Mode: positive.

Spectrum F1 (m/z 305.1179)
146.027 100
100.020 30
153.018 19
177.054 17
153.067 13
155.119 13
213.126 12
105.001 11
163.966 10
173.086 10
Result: Main product ions: 177.054 C10H9O3+, 163.966 C3H2NO5S+, 153.018 C7H5O4+, 146.027 C5H8NO2S+, 105.001 C3H5O2S+. Ion formula probably C12H21N2O5S+. Estimated probability 0.53. It comes off at 2.8 min.

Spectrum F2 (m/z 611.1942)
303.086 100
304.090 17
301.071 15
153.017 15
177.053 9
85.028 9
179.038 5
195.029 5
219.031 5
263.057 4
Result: Peaks explained: 303.086 C16H15O6+, 301.071 C16H13O6+, 195.029 C9H7O5+, 85.028 C4H5O2+. [M+H]+ of C28H34O15; a weak lead is Hesperidin, COc1ccc(C2CC(=O)c3c(O)cc(OC4OC(COC5OC(C)C(O)C(O)C5O)C(O)C(O)C4O)cc3O2)cc1O or something close to it. Likely class: Flavonoids. Estimated probability 0.51. It comes off at 2.8 min.
Possible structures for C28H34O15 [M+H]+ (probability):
- Hesperidin, COc1ccc(C2CC(=O)c3c(O)cc(OC4OC(COC5OC(C)C(O)C(O)C5O)C(O)C(O)C4O)cc3O2)cc1O (51%)
- Neohesperidin, COc1ccc(C2CC(=O)c3c(O)cc(OC4OC(CO)C(O)C(O)C4OC4OC(C)C(O)C(O)C4O)cc3O2)cc1O (15%)
- not listed (34%)

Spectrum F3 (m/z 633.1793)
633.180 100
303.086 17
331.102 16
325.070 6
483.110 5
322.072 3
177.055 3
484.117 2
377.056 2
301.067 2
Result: Main product ions: 483.110 C19H24NaO13+, 301.067 C14H14NaO6+, 177.055 C10H9O3+. [M+Na]+ of C28H34O15; probably Hesperidin, COc1ccc(C2CC(=O)c3c(O)cc(OC4OC(COC5OC(C)C(O)C(O)C5O)C(O)C(O)C4O)cc3O2)cc1O or a near isomer. Estimated probability 0.85. It comes off at 2.8 min.
Possible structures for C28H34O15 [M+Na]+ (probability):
- Hesperidin, COc1ccc(C2CC(=O)c3c(O)cc(OC4OC(COC5OC(C)C(O)C(O)C5O)C(O)C(O)C4O)cc3O2)cc1O (29%)
- Neohesperidin, COc1ccc(C2CC(=O)c3c(O)cc(OC4OC(CO)C(O)C(O)C4OC4OC(C)C(O)C(O)C4O)cc3O2)cc1O (10%)
- COc1cc(C2CC(=O)c3c(O)cc(OC4OC(CO)C(O)C(O)C4OC4OC(C)C(O)C(O)C4O)cc3O2)ccc1O (4%)
- not listed (57%)

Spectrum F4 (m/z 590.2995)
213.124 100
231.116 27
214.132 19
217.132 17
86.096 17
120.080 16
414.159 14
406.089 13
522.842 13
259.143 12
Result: C29H44N5O6S+; most likely C29H43N5O6S as [M+H]+. No structure assigned. Likely class: Polypeptides. A better scan would help confirm this. Estimated probability 0.88. It comes off at 2.9 min.
Possible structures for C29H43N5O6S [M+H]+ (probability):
- CSCCC(NC(=O)C(N)C(C)C)C(=O)NC(Cc1ccccc1)C(=O)N1CCCC1C(=O)N1CCCC1C(=O)O (in silico) (16%)
- not listed (84%)

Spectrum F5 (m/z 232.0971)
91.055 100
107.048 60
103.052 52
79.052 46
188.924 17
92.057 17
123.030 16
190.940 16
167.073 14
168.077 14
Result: C13H14NO3+; most likely C13H13NO3 as [M+H]+. No structure assigned. It comes off at 2.9 min.

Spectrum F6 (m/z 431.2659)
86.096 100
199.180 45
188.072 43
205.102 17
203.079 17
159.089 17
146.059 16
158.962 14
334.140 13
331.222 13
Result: Peaks explained: 205.102 C16H13+, 199.180 C11H23N2O+, 188.072 C11H10NO2+, 86.096 C5H12N+. Ion formula probably C23H35N4O4+. Estimated probability 0.76. It comes off at 2.9 min.

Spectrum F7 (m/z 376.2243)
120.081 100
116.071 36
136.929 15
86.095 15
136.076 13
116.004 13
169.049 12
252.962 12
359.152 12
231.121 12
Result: Fragment formulas: 136.076 C8H10NO+, 120.081 C8H10N+, 116.071 C5H10NO2+. C20H30N3O4+; most likely C20H29N3O4 as [M+H]+. No structure assigned. Estimated probability 0.79. It comes off at 2.9 min.
Possible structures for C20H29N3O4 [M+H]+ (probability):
- Leu-Phe-Pro, CC(C)CC(N)C(=O)NC(Cc1ccccc1)C(=O)N1CCCC1C(=O)O (22%)
- Phe-Ile-Pro, CCC(C)C(NC(=O)C(N)Cc1ccccc1)C(=O)N1CCCC1C(=O)O (13%)
- Ile-Phe-Pro, CCC(C)C(N)C(=O)NC(Cc1ccccc1)C(=O)N1CCCC1C(=O)O (12%)
- Phe-Leu-Pro, CC(C)CC(NC(=O)C(N)Cc1ccccc1)C(=O)N1CCCC1C(=O)O (9%)
- not listed (44%)

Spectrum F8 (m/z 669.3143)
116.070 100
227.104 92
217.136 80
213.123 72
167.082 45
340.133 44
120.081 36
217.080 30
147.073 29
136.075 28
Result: Small ions: 120.081 C8H10N+, 116.070 C5H10NO2+. It comes off at 3.0 min.

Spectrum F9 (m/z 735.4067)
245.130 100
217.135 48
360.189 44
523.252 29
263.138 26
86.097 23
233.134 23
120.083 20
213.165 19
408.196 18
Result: C39H55N6O8+; most likely C39H54N6O8 as [M+H]+. No structure assigned. A better scan would help confirm this. Estimated probability 0.80. It comes off at 3.0 min.
Possible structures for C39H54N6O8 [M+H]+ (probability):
- CC(C)CC(N)C(=O)NC(C(=O)NC(Cc1ccc(O)cc1)C(=O)N1CCCC1C(=O)NC(Cc1ccccc1)C(=O)N1CCCC1C(=O)O)C(C)C (27%)
- not listed (73%)

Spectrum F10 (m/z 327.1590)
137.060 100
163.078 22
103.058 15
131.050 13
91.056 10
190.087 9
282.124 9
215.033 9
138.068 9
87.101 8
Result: Main product ions: 137.060 C8H9O2+, 131.050 C9H7O+. The ion is C20H23O4+. Estimated probability 1.00. It comes off at 3.1 min.
Possible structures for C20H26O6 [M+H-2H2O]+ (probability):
- Secoisolariciresinol, COc1cc(CC(CO)C(CO)Cc2ccc(O)c(OC)c2)ccc1O (26%)
- not listed (74%)

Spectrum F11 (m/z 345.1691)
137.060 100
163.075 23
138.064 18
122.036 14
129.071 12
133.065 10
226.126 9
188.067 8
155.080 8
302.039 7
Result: Fragments: 163.075 C10H11O2+, 137.060 C8H9O2+. C20H25O5+; most likely C20H24O5 as [M+H]+. No structure assigned. Estimated probability 0.76. It comes off at 3.1 min.
Possible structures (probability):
- 3,4-Divanillyltetrahydrofuran, COc1cc(CC2COCC2Cc2ccc(O)c(OC)c2)ccc1O as [M+H]+ (7%)
- Secoisolariciresinol, COc1cc(CC(CO)C(CO)Cc2ccc(O)c(OC)c2)ccc1O as [M+H-H2O]+ (4%)
- not listed (89%)

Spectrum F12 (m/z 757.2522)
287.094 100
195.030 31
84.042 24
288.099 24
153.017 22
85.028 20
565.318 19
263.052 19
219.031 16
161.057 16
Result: Main product ions: 287.094 C16H15O5+, 195.030 C9H7O5+, 153.017 C7H5O4+, 85.028 C4H5O2+. Ion formula probably C34H45O19+. It comes off at 3.2 min.

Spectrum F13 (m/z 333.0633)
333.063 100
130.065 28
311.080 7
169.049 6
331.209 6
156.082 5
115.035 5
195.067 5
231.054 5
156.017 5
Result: [M+Na]+ of C12H14N4O4S; probably Sulfadimethoxine, COc1cc(NS(=O)(=O)c2ccc(N)cc2)nc(OC)n1 or a near isomer. Another ion of the same compound would help confirm this. Estimated probability 0.78. It comes off at 3.4 min.

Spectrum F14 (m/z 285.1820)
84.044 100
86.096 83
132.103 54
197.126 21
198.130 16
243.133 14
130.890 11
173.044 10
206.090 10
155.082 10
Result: Assigned ions: 243.133 C11H19N2O4+, 132.103 C6H14NO2+, 86.096 C5H12N+, 84.044 C4H6NO+. Ion formula probably C14H25N2O4+. Likely class: Carboxylic acids and derivatives. Estimated probability 0.55. It comes off at 3.5 min.

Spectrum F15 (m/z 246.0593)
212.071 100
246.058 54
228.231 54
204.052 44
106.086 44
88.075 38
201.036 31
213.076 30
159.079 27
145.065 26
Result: Ion formula probably C13H12NO2S+. A better scan would help confirm this. It comes off at 3.6 min.

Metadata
Source given for the study: multiple bacteria species
Mass spectrometer: maXis
Preparation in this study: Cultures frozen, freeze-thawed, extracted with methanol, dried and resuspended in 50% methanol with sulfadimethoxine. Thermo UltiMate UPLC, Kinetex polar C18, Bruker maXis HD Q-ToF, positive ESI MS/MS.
Run details: extract: methanol; medium: fecal culture medium with bile salts; time: 72 h anaerobic incubation; material: bacterial culture; strain: Bacteroides sp. 4_1_36; method: polar C18 reverse phase, positive ESI, maXis Q-ToF
Data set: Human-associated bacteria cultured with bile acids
